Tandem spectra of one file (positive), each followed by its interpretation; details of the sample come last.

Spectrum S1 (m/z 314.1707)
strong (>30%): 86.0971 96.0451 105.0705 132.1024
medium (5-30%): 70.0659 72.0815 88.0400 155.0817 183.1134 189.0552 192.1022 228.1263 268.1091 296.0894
Likely formula C14H23N3O5 ([M+H]+, ion C14H24N3O5+). This scan alone may not settle the call. Elutes at 7.5 min.

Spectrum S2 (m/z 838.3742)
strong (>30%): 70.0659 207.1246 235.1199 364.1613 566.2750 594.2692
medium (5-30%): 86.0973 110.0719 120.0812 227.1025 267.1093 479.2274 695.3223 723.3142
By mass alone: 120.0812 C8H10N+, 110.0719 C5H8N3+, 86.0973 C5H12N+, 70.0659 C4H8N+. Formula: undetermined. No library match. Elutes at 7.5 min.

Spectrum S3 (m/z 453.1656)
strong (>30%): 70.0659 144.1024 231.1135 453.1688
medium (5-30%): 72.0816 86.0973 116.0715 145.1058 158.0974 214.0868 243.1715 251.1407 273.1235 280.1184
By mass alone: 158.0974 C11H12N+, 144.1024 C7H14NO2+, 86.0973 C5H12N+, 72.0816 C4H10N+, 70.0659 C4H8N+. Formula: undetermined. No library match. Elutes at 7.5 min.

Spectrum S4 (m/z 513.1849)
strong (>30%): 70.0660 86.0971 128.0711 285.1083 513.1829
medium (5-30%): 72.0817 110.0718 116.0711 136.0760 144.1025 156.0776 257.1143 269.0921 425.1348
By mass alone: 136.0760 C8H10NO+, 128.0711 C6H10NO2+, 116.0711 C5H10NO2+, 86.0971 C5H12N+, 70.0660 C4H8N+. Formula: undetermined. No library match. Elutes at 7.5 min.

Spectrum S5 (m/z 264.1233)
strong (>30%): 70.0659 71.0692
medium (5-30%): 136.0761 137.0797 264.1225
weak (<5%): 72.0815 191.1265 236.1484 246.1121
Likely formula C14H17NO4 ([M+H]+, ion C14H18NO4+). Class: Carboxylic acids and derivatives. Elutes at 7.5 min.

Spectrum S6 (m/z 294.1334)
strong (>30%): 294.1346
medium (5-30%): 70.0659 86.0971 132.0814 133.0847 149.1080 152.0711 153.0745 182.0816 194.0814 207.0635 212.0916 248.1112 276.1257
Mass differences fit C6H10O5 to 132.0814. Likely formula C15H19NO5 ([M+H]+, ion C15H20NO5+). Elutes at 7.5 min.

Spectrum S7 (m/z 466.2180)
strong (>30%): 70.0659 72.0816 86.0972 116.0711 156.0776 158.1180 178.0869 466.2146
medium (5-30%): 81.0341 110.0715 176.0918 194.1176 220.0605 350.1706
By mass alone: 158.1180 C8H16NO2+, 116.0711 C5H10NO2+, 86.0972 C5H12N+, 72.0816 C4H10N+, 70.0659 C4H8N+. Formula: undetermined. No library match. Elutes at 7.5 min.

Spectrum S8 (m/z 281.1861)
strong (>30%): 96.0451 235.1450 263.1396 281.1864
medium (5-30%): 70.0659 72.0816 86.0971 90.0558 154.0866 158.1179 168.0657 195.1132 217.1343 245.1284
Mass differences fit C2H6O to 235.1450. Tentative composition C15H25N2O3+. Elutes at 7.5 min.

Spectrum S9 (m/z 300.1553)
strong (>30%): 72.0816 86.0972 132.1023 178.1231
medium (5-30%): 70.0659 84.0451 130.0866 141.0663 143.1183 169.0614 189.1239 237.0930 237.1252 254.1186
Tentative composition C13H22N3O5+. Elutes at 7.5 min.

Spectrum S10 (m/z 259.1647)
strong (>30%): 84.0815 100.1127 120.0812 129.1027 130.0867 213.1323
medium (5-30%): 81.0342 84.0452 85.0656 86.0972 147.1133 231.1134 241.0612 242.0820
Tentative composition C12H23N2O4+. Elutes at 7.5 min.

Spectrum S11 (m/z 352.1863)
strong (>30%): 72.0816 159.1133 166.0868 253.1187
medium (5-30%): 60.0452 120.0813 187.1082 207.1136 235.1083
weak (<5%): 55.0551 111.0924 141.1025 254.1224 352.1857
Tentatively Val-Ser-Phe, CC(C)C(N)C(=O)NC(CO)C(=O)NC(Cc1ccccc1)C(=O)O or a related isomer (C17H25N3O5, [M+H]+). Class: Polypeptides. Elutes at 7.5 min.
Ranked candidates for C17H25N3O5 [M+H]+: Val-Ser-Phe, CC(C)C(N)C(=O)NC(CO)C(=O)NC(Cc1ccccc1)C(=O)O: 66%; Ser-Val-Phe, CC(C)C(NC(=O)C(N)CO)C(=O)NC(Cc1ccccc1)C(=O)O: 4%; none of these: 30%

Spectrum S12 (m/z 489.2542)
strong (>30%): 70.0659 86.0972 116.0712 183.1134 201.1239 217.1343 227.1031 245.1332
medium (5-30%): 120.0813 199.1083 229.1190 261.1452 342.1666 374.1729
Tentative composition C21H37N4O9+. Elutes at 7.5 min.

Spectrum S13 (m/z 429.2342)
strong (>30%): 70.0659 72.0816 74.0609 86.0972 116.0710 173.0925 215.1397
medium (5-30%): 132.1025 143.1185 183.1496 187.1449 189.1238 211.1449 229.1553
Tentative composition C19H33N4O7+. Elutes at 7.5 min.

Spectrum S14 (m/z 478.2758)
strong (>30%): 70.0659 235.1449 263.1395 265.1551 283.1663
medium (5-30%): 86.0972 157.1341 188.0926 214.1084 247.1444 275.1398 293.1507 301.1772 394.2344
Tentative composition C21H40N3O9+. The call may need more than this one scan. Elutes at 7.5 min.

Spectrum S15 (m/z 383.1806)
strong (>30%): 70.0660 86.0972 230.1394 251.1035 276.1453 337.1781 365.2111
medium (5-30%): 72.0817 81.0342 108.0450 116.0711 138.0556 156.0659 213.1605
Mass differences fit CH2O2 to 337.1781. Tentative composition C18H27N2O7+. Another ion of the same compound would help confirm this. Elutes at 7.5 min.

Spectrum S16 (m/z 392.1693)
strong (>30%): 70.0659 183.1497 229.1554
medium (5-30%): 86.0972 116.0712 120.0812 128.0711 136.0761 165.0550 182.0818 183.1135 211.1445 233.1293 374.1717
By mass alone: 136.0761 C8H10NO+, 128.0711 C6H10NO2+, 116.0712 C5H10NO2+, 86.0972 C5H12N+, 70.0659 C4H8N+. Formula: undetermined. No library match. Elutes at 7.5 min.

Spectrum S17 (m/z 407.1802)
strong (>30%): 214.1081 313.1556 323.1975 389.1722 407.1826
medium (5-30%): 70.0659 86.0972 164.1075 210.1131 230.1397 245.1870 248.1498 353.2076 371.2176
Mass differences fit H2O to 389.1722. Tentative composition C20H27N2O7+. Another ion of the same compound would help confirm this. Elutes at 7.5 min.

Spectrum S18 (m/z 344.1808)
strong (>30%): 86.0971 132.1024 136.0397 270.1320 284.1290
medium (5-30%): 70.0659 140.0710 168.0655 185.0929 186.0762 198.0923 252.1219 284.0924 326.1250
Tentative composition C15H26N3O6+. Elutes at 7.5 min.

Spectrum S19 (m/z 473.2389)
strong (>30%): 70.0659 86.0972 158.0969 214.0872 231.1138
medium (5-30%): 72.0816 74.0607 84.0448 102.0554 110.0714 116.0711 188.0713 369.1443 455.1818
By mass alone: 158.0969 C11H12N+, 116.0711 C5H10NO2+, 86.0972 C5H12N+, 72.0816 C4H10N+, 70.0659 C4H8N+. Formula: undetermined. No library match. Elutes at 7.5 min.

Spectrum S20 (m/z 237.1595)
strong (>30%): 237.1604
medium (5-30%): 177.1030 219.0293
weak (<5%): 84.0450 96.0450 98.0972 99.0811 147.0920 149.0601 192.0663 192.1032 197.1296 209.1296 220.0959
Mass differences fit C2H4 to 209.1296, C2H7N to 192.1032. Tentative composition C13H21N2O2+. Another ion of the same compound would help confirm this. Elutes at 7.5 min.

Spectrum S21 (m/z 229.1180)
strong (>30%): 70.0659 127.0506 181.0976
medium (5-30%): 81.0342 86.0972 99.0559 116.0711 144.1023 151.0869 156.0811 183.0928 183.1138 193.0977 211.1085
Mass differences fit H2O to 211.1085, 2 H2O to 193.0977, CH2O2 to 183.1138. Likely formula C10H16N2O4 ([M+H]+, ion C10H17N2O4+). Class: Carboxylic acids and derivatives. Elutes at 7.5 min.

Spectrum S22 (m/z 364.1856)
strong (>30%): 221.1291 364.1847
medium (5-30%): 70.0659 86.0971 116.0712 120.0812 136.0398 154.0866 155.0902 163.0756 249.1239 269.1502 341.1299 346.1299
By mass alone: 154.0866 C8H12NO2+, 120.0812 C8H10N+, 116.0712 C5H10NO2+, 86.0971 C5H12N+, 70.0659 C4H8N+. Tentative formulas, best first: C18H26N3O5+, score 0.46. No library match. Elutes at 7.5 min.

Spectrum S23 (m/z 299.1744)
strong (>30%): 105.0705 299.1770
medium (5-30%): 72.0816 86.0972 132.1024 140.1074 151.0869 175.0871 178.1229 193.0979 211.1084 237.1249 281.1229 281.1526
By mass alone: 151.0869 C8H11N2O+, 140.1074 C8H14NO+, 132.1024 C6H14NO2+, 105.0705 C8H9+, 86.0972 C5H12N+. Tentative formulas, best first: C18H23N2O2+, score 0.16. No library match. Elutes at 7.5 min.

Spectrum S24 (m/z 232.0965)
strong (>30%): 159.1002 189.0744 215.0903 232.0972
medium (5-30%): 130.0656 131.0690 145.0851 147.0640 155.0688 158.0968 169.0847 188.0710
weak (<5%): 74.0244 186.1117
Mass differences fit C2H2O3 to 158.0968. Tentative composition C13H14NO3+. Possibly formed in the source. Much of the strong signal is not assigned to this ion. Elutes at 7.5 min.

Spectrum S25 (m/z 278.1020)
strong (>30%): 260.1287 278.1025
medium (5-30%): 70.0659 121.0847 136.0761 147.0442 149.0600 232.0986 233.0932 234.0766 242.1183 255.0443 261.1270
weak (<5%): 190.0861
Mass differences fit CH2O2 to 232.0986. Tentative composition C14H16NO5+. Elutes at 7.5 min.

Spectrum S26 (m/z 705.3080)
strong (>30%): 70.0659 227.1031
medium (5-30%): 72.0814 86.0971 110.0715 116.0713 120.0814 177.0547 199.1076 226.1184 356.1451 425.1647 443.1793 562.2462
By mass alone: 120.0814 C8H10N+, 116.0713 C5H10NO2+, 110.0715 C5H8N3+, 86.0971 C5H12N+, 70.0659 C4H8N+. Formula: undetermined. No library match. Elutes at 7.5 min.

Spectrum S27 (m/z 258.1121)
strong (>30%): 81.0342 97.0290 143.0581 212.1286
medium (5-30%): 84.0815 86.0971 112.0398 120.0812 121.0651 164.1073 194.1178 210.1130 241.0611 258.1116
The ion is C15H16NO3+. Another ion of the same compound would help confirm this. Elutes at 7.5 min.

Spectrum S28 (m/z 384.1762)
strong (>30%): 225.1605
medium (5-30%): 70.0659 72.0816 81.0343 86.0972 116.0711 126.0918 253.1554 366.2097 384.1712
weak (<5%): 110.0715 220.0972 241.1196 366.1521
Tentative composition C17H26N3O7+. Elutes at 7.5 min.

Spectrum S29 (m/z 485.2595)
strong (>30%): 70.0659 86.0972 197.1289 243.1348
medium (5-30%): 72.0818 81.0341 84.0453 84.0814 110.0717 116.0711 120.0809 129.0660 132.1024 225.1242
Tentative composition C22H37N4O8+. Elutes at 7.5 min.

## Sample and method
Source given for the study: cereal vinegar sediment (food)
Mass spectrometer: Q Exactive HF-X
This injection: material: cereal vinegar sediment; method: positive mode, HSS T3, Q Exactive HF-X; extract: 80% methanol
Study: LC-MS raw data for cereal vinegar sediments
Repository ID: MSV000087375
